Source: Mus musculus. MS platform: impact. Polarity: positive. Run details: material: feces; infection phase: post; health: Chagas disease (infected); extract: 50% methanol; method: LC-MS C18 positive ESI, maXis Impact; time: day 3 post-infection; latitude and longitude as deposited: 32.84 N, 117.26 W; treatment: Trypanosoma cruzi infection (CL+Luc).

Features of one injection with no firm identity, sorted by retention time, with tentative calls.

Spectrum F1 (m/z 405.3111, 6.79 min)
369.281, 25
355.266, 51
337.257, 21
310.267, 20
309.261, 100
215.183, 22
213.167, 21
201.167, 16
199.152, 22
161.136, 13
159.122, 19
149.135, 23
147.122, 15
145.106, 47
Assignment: Ion formula probably C27H42NaO+. This ion alone may not settle the call. Much of the strong signal is not assigned to this ion.

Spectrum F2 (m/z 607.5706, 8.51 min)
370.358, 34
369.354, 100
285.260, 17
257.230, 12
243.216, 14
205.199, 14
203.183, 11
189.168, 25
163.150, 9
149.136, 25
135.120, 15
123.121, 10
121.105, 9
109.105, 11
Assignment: No annotation.

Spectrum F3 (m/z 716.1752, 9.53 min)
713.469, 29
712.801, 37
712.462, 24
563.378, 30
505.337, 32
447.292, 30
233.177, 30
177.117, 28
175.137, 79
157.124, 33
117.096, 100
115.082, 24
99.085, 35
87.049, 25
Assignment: Not annotated.

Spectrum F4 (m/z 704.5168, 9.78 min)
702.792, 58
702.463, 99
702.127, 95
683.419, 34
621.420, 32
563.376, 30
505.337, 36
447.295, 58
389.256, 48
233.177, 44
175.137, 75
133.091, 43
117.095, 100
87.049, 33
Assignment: Unknown.

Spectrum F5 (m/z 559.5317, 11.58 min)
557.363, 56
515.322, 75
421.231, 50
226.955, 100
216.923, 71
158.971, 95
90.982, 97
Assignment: Likely inorganic or metal-containing ion. (p = 0.80)

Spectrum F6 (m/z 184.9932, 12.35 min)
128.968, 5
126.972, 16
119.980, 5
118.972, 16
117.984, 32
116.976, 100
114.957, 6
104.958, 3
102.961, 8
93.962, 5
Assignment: Likely inorganic or metal-containing ion. (p = 0.80)

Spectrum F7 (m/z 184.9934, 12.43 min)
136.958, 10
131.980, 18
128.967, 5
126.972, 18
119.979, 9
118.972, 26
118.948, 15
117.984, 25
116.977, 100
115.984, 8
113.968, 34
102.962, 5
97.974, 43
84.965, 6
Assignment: Likely inorganic or metal-containing ion. (p = 0.80)

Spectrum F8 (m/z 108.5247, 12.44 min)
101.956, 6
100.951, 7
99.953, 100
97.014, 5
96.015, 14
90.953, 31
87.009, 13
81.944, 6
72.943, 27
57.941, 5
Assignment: Likely inorganic or metal-containing ion. (p = 0.80)
